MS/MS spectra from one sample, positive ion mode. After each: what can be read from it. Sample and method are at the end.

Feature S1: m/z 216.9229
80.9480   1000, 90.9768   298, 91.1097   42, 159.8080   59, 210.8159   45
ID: Likely inorganic or metal-containing ion. Confidence 0.65. tR 525 s.

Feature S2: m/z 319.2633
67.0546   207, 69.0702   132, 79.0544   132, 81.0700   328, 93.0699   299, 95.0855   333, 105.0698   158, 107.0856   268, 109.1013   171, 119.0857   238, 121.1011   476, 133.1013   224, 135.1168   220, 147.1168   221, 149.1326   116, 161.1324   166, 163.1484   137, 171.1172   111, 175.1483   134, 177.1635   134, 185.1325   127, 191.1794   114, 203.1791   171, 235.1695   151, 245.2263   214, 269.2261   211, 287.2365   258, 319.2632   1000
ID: Losses from the precursor: CH4O to 287.2365. A weak lead: FA 20:3;O methyl ester, C21H36O3, [M+H-H2O]+. Confidence 0.74. tR 525 s.

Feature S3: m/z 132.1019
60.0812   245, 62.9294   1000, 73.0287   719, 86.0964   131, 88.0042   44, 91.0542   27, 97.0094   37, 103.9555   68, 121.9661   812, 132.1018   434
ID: Losses from the precursor: CH2O2 to 86.0964, C3H9N to 73.0287. Ion C6H14NO2+, likely [M]+ of C6H14NO2; structure open. Much of the strong signal is not assigned to this ion. tR 528 s.

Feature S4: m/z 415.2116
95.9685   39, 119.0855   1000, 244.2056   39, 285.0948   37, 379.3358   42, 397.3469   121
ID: Best ion formula, uncertain: C24H31O6+. Confidence 0.86. tR 530 s.
Structure candidates, most likely first: Schizandrin, COc1cc2c(c(OC)c1OC)-c1c(cc(OC)c(OC)c1OC)CC(C)(O)C(C)C2 as [M+H-H2O]+: 30%; Dimethyldibenzylidene sorbitol, Cc1ccc(C2OC3COC(c4ccc(C)c(C)c4)OC3C(C(O)CO)O2)cc1C as [M+H]+: 6%; CCc1ccc(C2OC3COC(c4ccc(CC)cc4)OC3C(C(O)CO)O2)cc1 as [M+H]+: 3%; something else: 61%

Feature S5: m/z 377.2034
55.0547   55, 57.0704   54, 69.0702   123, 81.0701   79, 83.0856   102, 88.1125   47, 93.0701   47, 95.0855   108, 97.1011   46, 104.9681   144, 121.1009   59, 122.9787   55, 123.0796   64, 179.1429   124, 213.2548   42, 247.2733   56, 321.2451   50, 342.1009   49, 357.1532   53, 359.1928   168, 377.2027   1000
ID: Losses from the precursor: H2O to 359.1928. By mass alone: 121.1009 C9H13+, 95.0855 C7H11+, 88.1125 C5H14N+, 83.0856 C6H11+, 81.0701 C6H9+, 69.0702 C5H9+, 57.0704 C4H9+, 55.0547 C4H7+. tR 531 s.

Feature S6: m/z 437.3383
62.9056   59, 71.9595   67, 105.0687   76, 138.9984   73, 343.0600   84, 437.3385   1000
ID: The ion is C28H46NaO2+. This ion alone may not settle the call. tR 532 s.

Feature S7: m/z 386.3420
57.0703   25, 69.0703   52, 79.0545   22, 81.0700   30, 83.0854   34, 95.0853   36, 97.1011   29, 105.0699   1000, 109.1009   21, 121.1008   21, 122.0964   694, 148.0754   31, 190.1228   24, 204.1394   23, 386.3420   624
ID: A weak lead: FA 18:1 amide of phenethylamine, C26H43NO, [M+H]+. Confidence 0.53. tR 533 s.

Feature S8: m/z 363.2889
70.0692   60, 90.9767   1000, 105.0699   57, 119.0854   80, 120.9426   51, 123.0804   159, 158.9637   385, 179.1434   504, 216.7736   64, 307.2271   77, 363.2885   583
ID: The ion is C23H39O3+. A better scan would help confirm this. Much of the strong signal is not assigned to this ion. tR 533 s.

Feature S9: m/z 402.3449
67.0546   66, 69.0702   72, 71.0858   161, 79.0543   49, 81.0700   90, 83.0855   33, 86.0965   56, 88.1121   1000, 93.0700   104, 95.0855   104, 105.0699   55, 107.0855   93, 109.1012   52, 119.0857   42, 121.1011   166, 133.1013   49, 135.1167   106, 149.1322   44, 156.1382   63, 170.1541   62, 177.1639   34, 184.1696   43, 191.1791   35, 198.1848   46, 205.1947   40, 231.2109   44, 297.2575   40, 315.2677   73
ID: The ion is C27H45O2+. What was isolated is the M+1 isotope of that ion. tR 534 s.

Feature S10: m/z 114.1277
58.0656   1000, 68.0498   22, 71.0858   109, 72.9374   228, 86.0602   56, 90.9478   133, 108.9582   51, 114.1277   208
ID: Losses from the precursor: C4H8 to 58.0656. Ion C7H16N+, likely [M+H]+ of C7H15N; structure open. A better scan would help confirm this. Confidence 0.80. tR 536 s.

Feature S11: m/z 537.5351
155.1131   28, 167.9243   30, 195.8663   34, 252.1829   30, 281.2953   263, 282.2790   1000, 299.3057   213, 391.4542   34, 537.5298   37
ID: [M+H]+ of C34H68N2O2; probably N-[2-(hexadecanoylamino)ethyl]hexadecanamide, CCCCCCCCCCCCCCCC(=O)NCCNC(=O)CCCCCCCCCCCCCCC or a near isomer. Likely class: Fatty Acyls. Confidence 0.72. tR 538 s.
Structure candidates for C34H68N2O2 [M+H]+, most likely first: N-[2-(hexadecanoylamino)ethyl]hexadecanamide, CCCCCCCCCCCCCCCC(=O)NCCNC(=O)CCCCCCCCCCCCCCC: 72%; 2-hexyl-N-[2-(2-hexyldecanoylamino)ethyl]decanamide, CCCCCCCCC(CCCCCC)C(=O)NCCNC(=O)C(CCCCCC)CCCCCCCC: 4%; something else: 24%

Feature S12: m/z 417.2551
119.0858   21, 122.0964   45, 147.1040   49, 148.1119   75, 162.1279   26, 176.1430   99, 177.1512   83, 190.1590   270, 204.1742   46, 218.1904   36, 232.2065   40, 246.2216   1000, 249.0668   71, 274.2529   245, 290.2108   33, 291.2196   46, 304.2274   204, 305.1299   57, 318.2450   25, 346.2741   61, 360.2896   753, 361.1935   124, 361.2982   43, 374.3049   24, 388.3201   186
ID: Losses from the precursor: C4H8 to 361.1935. By mass alone: 148.1119 C10H14N+. tR 546 s.

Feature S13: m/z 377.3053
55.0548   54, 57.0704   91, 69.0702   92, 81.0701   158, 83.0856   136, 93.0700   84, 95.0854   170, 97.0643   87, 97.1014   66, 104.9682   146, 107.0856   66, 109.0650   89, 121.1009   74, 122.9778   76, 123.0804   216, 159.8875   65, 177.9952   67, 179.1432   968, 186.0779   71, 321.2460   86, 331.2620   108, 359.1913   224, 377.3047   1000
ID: Ion C24H41O3+, likely [M+H]+ of C24H40O3; structure open. Likely class: Fatty Acyls. Confidence 0.79. tR 547 s.
Structure candidates for C24H40O3 [M+H]+, most likely first: CCCCCc1oc(C=CCCCCCCCCC(=O)OCC)c(C)c1C (in silico): 16%; something else: 84%

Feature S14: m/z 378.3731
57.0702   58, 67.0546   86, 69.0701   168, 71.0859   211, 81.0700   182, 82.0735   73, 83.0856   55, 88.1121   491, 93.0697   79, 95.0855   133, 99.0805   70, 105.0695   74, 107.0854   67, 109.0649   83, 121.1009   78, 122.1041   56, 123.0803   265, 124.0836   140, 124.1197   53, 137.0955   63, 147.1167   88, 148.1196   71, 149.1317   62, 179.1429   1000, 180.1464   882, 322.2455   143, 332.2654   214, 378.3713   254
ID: A weak lead: FA 20:2 amide of isoamylamine, C25H47NO, [M+H]+. Confidence 0.51. tR 548 s.

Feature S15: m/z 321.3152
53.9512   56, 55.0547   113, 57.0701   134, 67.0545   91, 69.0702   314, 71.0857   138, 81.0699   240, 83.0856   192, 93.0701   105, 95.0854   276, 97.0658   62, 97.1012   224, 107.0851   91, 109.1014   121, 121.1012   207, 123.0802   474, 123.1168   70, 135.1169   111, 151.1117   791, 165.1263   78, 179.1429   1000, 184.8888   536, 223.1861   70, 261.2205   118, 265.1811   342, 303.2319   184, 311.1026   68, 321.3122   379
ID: A weak lead: FA 22:1, C22H42O2, [M+H-H2O]+. Confidence 0.55. tR 550 s.

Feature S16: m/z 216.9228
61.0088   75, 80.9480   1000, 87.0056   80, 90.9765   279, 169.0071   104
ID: Likely inorganic or metal-containing ion. Confidence 0.65. tR 550 s.

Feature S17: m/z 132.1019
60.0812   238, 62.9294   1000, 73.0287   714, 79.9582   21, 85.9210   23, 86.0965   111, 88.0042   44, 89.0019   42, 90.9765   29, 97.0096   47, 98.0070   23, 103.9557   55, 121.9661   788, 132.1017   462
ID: Losses from the precursor: CH2O2 to 86.0965, C3H9N to 73.0287. Ion C6H14NO2+, likely [M]+ of C6H14NO2; structure open. Much of the strong signal is not assigned to this ion. tR 553 s.

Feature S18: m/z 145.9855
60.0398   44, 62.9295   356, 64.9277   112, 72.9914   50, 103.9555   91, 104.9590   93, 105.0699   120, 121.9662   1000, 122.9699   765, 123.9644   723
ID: Likely inorganic or metal-containing ion. Confidence 0.80. tR 559 s.

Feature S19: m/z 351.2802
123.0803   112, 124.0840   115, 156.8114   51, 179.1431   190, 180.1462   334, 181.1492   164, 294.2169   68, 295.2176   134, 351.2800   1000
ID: Losses from the precursor: C4H8 to 295.2176. By mass alone: 123.0803 C8H11O+. tR 574 s.

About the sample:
Source given for the study: environmental samples
Instrument: Q Exactive
Study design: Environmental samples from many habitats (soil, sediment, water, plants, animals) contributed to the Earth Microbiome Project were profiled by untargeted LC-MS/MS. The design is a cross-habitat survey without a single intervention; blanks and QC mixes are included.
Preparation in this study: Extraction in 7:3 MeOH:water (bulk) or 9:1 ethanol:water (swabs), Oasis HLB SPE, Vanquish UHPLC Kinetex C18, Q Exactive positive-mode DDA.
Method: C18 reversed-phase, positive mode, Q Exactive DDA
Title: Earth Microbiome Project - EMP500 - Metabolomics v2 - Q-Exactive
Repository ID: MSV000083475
